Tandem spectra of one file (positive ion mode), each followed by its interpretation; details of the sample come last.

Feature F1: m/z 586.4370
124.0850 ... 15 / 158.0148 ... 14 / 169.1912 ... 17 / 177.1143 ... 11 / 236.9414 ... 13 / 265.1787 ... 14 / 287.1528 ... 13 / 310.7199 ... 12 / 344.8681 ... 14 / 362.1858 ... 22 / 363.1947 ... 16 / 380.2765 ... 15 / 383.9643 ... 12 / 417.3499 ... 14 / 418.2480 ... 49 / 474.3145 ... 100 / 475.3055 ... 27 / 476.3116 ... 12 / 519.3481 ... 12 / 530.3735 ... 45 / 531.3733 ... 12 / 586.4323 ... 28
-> Tentative composition C38H56N3O2+. This scan alone may not settle the call. RT = 708 s

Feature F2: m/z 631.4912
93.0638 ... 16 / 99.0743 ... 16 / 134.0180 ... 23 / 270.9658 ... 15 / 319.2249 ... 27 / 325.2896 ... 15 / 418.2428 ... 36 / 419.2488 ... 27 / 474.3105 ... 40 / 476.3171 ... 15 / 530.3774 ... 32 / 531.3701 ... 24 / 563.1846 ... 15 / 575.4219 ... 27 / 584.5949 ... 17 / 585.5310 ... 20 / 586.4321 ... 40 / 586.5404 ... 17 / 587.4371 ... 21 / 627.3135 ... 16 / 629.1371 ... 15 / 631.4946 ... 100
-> Tentative composition C37H68NaO6+. Another ion of the same compound would help confirm this. Much of the strong signal is not assigned to this ion. RT = 712 s

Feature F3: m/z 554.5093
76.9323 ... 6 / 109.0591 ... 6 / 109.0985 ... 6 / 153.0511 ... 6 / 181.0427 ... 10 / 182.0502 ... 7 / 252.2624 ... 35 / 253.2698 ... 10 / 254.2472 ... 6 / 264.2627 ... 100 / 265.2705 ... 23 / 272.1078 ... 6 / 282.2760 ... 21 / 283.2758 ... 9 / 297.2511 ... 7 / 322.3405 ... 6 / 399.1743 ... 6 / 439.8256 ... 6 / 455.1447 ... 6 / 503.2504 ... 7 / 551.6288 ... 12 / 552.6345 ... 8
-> Tentative composition C34H68NO4+. Much of the strong signal is not assigned to this ion. RT = 715 s

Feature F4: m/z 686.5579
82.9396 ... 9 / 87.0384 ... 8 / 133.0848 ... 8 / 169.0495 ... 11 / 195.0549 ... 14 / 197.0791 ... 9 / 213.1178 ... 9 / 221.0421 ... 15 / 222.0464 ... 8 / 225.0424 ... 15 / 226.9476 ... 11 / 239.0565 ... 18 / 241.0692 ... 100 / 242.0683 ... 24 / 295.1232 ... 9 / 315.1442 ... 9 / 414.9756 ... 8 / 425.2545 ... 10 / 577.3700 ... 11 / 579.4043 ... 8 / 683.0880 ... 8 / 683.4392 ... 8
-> Tentative composition C39H76NO8+. Estimated probability 0.54. RT = 743 s.
Peak formulas, by exact mass: 315.1442 C15H23O7+ | 241.0692 C11H13O6+ | 221.0421 C11H9O5+ | 197.0791 C10H13O4+ | 169.0495 C8H9O4+

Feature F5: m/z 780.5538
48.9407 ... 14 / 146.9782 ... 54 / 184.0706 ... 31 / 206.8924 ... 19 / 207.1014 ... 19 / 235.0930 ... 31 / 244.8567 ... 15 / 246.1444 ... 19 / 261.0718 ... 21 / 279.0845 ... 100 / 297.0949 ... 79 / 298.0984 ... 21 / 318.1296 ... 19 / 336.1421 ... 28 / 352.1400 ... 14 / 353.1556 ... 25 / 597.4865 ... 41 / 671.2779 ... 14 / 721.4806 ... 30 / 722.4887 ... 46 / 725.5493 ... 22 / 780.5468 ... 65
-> Tentative composition C44H79NO8P+. RT = 744 s

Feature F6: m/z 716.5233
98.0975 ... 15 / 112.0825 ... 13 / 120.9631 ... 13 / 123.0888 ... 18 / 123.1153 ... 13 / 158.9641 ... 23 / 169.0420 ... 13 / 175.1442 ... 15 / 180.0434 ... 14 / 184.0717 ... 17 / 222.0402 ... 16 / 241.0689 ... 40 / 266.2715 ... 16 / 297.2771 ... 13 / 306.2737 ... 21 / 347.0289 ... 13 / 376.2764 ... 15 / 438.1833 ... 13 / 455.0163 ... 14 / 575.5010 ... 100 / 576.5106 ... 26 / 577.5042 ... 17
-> Tentative composition C39H75NO8P+. RT = 748 s

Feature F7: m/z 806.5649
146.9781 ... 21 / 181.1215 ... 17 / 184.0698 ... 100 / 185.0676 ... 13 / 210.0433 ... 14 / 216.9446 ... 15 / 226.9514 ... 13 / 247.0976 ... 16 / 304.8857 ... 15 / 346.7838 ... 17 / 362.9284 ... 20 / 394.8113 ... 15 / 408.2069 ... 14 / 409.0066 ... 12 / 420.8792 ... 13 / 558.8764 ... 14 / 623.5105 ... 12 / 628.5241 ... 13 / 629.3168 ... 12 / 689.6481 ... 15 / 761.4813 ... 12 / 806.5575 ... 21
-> Tentative composition C46H81NO8P+. RT = 752 s

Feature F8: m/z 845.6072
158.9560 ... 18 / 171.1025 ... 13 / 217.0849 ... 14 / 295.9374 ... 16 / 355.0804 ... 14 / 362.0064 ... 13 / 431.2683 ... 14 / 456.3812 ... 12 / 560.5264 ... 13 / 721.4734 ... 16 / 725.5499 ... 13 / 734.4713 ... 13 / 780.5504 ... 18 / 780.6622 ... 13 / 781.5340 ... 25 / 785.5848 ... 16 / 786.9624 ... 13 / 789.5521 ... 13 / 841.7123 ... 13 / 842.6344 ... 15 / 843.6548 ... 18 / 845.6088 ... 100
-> Tentative composition C48H86NaO10+. Another ion of the same compound would help confirm this. Much of the strong signal is not assigned to this ion. RT = 757 s

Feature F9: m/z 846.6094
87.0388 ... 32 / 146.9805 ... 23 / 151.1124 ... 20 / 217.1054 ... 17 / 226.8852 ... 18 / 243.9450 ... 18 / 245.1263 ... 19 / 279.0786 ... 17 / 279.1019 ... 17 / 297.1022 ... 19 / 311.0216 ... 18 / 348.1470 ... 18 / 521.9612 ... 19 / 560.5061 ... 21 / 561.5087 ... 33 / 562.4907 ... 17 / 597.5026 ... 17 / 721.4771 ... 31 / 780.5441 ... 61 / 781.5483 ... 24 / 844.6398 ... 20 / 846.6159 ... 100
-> Low-mass fragments fit 151.1124 C10H15O+. RT = 759 s

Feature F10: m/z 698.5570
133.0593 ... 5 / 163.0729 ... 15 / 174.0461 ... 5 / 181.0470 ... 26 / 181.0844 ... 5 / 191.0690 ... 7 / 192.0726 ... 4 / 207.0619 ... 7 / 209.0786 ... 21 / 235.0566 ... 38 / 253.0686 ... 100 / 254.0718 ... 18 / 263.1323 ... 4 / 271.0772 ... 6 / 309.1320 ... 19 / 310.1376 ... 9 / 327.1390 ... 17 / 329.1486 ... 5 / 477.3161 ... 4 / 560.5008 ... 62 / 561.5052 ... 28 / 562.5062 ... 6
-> Tentative composition C40H76NO8+. Estimated probability 0.69. RT = 767 s.
Peak formulas, by exact mass: 560.5008 C36H66NO3+ | 309.1320 C16H21O6+ | 253.0686 C12H13O6+ | 209.0786 C11H13O4+ | 191.0690 C11H11O3+ | 181.0844 C10H13O3+

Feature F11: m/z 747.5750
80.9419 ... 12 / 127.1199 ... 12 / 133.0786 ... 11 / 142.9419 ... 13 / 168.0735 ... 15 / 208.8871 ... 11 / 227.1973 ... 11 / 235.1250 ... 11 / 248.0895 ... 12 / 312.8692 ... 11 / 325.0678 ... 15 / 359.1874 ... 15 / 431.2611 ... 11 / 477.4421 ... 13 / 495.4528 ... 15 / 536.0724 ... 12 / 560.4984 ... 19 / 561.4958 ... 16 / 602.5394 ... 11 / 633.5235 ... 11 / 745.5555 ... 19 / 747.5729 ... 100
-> Tentative composition C43H80NaO8+. Another ion of the same compound would help confirm this. RT = 767 s

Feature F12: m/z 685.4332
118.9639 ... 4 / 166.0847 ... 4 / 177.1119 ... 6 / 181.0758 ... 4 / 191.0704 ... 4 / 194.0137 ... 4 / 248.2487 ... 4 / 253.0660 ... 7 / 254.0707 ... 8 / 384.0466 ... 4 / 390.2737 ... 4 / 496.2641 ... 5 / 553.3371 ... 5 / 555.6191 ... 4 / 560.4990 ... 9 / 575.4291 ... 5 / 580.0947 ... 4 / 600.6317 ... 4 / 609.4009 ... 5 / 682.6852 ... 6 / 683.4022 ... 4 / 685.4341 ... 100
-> Tentative composition C42H63NaO4P+. Another ion of the same compound would help confirm this. RT = 777 s

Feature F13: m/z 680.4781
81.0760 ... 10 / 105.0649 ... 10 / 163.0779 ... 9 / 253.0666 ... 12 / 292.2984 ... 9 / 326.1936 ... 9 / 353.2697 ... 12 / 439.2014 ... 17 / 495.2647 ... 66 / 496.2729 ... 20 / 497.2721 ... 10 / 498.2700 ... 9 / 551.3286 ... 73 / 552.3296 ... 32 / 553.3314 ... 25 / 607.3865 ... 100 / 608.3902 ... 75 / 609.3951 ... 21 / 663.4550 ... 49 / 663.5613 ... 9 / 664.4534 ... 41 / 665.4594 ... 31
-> Tentative composition C42H67NO4P+. Likely class: Organic phosphoric acids and derivatives. Estimated probability 0.86. RT = 778 s.
Peak formulas, by exact mass: 663.4550 C42H64O4P+ | 607.3865 C38H56O4P+ | 551.3286 C34H48O4P+ | 495.2647 C30H40O4P+ | 439.2014 C26H32O4P+ | 292.2984 C20H38N+

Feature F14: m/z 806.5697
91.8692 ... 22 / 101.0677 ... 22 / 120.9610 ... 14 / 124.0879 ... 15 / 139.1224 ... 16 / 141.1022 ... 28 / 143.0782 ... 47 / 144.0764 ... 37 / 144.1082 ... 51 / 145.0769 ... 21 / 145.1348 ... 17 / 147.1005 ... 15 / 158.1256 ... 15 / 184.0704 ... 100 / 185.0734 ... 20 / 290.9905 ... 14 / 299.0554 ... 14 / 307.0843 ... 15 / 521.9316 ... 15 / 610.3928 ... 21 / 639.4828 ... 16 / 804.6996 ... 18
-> Tentative composition C46H81NO8P+. RT = 781 s

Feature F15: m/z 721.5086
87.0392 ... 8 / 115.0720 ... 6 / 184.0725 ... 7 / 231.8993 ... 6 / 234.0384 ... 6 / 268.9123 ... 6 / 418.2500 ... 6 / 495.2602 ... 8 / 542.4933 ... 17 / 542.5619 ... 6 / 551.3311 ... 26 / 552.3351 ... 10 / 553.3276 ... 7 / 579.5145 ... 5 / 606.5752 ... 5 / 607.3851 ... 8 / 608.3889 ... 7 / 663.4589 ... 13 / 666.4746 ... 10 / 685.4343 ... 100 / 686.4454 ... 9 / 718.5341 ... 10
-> Tentative composition C44H70N2O4P+. Another ion of the same compound would help confirm this. Much of the strong signal is not assigned to this ion. RT = 782 s

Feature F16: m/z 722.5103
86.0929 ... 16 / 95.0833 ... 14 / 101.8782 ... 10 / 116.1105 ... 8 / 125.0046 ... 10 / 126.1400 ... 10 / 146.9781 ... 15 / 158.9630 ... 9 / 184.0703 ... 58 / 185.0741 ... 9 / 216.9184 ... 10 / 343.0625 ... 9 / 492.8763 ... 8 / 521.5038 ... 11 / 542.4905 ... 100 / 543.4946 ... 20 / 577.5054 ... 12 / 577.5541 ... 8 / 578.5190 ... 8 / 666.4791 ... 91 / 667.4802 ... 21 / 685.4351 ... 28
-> Tentative composition C41H73NO7P+. RT = 794 s.
Peak formulas, by exact mass: 666.4791 C38H69NO6P+ | 577.5541 C38H73O3+ | 542.4905 C36H64NO2+ | 521.5038 C38H65+

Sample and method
Species named by the depositors: Homo sapiens
MS platform: maXis
Preparation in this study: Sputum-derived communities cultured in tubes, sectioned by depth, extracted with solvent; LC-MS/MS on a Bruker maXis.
Material: sputum culture section
Treatment: untreated
Project: 3D WinCF Tubes
Accession: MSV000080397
